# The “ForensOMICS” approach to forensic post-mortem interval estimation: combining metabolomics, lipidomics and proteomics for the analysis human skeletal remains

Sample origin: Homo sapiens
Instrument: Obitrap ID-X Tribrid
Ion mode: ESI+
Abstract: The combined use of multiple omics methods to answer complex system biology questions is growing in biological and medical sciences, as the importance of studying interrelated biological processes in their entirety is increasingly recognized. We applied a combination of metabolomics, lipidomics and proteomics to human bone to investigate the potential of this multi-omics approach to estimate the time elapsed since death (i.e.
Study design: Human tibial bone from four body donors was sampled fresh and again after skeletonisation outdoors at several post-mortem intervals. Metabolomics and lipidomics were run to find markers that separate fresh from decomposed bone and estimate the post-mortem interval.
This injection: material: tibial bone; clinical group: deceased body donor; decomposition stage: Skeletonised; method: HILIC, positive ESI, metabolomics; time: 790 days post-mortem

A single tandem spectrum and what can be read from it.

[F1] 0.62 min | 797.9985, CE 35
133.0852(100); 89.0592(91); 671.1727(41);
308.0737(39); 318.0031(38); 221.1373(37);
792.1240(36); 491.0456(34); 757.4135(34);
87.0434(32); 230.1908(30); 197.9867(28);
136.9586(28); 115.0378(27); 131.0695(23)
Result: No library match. No confident formula. The spectrum may be mixed.
